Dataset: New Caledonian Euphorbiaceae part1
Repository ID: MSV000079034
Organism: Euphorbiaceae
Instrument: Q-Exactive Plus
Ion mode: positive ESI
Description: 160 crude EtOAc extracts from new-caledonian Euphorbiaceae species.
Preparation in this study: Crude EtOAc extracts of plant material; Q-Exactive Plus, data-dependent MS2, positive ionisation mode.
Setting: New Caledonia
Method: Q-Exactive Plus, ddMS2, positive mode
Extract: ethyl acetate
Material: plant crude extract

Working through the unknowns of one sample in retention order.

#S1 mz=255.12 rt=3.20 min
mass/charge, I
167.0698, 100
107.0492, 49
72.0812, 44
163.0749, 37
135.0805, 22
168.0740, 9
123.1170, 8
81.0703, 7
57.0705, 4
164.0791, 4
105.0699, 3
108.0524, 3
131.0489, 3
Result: Fragments with one fitting formula: 123.1170 C9H15+, 81.0703 C6H9+. Formula: undetermined. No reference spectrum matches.

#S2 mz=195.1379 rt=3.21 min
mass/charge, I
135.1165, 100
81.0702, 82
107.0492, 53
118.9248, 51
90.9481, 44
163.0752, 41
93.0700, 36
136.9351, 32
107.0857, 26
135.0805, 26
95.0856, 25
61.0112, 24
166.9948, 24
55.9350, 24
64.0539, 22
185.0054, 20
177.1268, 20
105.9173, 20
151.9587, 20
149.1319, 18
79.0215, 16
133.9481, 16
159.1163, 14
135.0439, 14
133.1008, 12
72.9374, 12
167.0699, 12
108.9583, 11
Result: Fragments with one fitting formula: 135.0805 C9H11O+, 107.0857 C8H11+, 107.0492 C7H7O+, 93.0700 C7H9+, 81.0702 C6H9+. Formula: undetermined. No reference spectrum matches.

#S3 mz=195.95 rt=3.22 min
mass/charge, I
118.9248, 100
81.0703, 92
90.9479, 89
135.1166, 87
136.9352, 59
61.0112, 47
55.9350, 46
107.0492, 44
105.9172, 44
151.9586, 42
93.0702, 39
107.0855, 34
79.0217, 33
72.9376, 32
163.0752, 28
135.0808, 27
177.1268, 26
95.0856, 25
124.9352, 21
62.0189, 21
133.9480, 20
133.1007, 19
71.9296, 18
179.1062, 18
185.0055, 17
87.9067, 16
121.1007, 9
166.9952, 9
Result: Likely iron adduct ion: FeC4H4N4S+. This scan alone may not settle the call.

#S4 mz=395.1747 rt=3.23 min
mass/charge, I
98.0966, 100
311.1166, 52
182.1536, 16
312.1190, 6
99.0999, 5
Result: Fragments with one fitting formula: 98.0966 C6H12N+. Formula: undetermined. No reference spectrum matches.

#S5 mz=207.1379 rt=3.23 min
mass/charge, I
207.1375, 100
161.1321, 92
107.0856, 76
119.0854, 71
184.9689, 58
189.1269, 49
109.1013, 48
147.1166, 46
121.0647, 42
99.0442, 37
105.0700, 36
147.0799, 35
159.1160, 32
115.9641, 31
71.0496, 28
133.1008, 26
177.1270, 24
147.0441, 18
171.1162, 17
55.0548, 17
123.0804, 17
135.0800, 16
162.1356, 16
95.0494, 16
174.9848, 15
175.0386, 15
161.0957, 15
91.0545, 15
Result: Fragments with one fitting formula: 147.1166 C11H15+, 121.0647 C8H9O+, 119.0854 C9H11+, 109.1013 C8H13+, 107.0856 C8H11+. Formula: undetermined. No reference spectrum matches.

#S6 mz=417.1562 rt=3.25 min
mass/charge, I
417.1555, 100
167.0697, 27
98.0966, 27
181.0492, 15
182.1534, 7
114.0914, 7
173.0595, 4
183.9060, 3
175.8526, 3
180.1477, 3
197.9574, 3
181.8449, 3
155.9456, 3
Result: Fragments with one fitting formula: 114.0914 C6H12NO+, 98.0966 C6H12N+. Formula: undetermined. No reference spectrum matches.

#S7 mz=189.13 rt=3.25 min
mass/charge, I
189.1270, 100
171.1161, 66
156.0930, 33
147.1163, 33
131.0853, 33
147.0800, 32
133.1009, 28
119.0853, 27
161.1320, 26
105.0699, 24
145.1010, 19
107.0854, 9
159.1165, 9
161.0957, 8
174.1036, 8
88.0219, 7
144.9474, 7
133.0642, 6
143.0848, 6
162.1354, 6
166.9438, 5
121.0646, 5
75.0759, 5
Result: Formula: undetermined. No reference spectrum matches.

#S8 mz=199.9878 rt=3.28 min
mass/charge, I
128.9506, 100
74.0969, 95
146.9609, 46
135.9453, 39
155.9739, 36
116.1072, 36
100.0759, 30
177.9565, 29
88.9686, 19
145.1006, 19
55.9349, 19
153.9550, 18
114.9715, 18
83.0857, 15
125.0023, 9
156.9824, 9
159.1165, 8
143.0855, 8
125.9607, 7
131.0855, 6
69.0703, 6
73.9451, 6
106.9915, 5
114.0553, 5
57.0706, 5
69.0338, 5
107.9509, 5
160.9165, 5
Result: Likely iron adduct ion: FeC5H8N2O3+.

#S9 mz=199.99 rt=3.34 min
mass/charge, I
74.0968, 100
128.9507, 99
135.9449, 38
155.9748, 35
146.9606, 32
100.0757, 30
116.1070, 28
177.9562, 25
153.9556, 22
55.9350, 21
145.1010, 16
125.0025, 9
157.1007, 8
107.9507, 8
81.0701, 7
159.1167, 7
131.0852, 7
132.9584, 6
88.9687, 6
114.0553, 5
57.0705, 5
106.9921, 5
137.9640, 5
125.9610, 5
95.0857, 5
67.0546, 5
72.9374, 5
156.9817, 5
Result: Likely iron adduct ion: FeC4H13O3Cl+.

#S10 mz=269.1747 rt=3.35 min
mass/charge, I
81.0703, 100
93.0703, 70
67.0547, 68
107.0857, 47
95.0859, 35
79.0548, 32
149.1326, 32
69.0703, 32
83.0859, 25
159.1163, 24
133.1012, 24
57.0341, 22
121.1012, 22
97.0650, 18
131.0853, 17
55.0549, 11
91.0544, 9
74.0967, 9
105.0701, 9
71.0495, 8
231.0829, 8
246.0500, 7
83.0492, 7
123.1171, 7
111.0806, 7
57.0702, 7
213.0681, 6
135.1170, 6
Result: Fragments with one fitting formula: 107.0857 C8H11+, 95.0859 C7H11+, 93.0703 C7H9+, 81.0703 C6H9+, 67.0547 C5H7+. Formula: undetermined. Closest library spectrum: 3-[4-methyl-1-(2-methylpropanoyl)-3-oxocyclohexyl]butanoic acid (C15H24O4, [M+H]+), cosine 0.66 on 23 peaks; too weak to name it.

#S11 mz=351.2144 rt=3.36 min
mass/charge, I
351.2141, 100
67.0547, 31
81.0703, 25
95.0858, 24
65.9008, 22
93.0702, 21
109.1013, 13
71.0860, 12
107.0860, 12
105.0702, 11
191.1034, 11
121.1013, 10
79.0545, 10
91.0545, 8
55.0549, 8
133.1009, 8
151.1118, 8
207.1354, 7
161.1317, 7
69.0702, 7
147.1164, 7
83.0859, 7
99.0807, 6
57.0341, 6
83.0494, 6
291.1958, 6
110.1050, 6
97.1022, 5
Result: Fragments with one fitting formula: 109.1013 C8H13+, 95.0858 C7H11+, 93.0702 C7H9+, 81.0703 C6H9+, 67.0547 C5H7+. Formula: undetermined. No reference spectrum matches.

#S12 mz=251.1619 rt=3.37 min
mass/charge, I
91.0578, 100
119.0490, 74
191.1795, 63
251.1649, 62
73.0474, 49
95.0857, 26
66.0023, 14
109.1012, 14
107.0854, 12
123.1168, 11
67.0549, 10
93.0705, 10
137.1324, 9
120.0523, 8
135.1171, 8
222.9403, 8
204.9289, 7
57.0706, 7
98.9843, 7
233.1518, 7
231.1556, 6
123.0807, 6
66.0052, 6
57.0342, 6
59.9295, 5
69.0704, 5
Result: Fragments with one fitting formula: 137.1324 C10H17+, 123.1168 C9H15+, 109.1012 C8H13+, 95.0857 C7H11+, 67.0549 C5H7+. Formula: undetermined. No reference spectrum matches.

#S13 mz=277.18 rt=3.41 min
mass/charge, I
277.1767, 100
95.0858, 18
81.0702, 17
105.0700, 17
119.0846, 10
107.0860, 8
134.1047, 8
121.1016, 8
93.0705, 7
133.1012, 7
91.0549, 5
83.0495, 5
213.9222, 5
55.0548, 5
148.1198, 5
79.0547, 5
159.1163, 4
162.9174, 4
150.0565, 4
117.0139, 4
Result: Fragments with one fitting formula: 107.0860 C8H11+, 105.0700 C8H9+, 95.0858 C7H11+, 93.0705 C7H9+, 81.0702 C6H9+. Formula: undetermined. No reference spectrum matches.

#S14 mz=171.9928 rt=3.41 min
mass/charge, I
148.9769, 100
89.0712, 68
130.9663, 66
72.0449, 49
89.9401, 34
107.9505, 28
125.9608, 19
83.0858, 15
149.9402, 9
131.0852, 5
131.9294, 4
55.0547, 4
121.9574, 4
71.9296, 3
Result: Likely inorganic or metal-containing ion.

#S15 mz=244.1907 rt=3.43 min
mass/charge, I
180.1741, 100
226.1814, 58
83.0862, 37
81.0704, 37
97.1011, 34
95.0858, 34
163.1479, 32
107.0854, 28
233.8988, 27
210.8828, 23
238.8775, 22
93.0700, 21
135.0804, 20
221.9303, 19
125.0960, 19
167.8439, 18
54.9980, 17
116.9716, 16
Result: Fragments with one fitting formula: 125.0960 C8H13O+, 97.1011 C7H13+, 95.0858 C7H11+, 83.0862 C6H11+, 81.0704 C6H9+. Formula: undetermined. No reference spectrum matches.

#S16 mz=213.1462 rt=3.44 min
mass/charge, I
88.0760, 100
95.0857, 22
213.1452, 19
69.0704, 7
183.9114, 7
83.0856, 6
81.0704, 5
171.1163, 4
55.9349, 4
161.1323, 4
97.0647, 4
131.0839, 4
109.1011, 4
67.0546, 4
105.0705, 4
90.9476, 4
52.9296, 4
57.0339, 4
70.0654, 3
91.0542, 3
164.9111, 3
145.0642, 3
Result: Formula: undetermined. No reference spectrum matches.

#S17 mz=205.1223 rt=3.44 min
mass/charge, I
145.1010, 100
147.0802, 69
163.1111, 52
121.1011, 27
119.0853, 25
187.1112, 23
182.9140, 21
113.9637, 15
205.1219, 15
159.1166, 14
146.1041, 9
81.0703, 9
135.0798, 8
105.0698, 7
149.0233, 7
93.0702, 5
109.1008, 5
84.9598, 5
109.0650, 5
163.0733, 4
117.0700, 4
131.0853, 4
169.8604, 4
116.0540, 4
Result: Fragments with one fitting formula: 159.1166 C12H15+, 147.0802 C10H11O+, 145.1010 C11H13+, 119.0853 C9H11+, 81.0703 C6H9+. Formula: undetermined. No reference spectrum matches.

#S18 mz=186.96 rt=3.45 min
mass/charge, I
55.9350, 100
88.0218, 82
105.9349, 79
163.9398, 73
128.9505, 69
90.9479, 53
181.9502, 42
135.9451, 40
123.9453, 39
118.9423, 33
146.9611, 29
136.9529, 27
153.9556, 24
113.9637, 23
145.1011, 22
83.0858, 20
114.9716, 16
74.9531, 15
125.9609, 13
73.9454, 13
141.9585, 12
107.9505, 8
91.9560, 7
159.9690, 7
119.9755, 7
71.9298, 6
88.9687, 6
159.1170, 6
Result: Likely inorganic or metal-containing ion.

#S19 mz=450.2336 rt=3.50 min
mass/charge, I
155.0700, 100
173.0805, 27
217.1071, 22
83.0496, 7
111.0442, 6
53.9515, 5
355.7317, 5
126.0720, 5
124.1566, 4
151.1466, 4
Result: Fragments with one fitting formula: 111.0442 C6H7O2+, 83.0496 C5H7O+. Formula: undetermined. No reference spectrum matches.
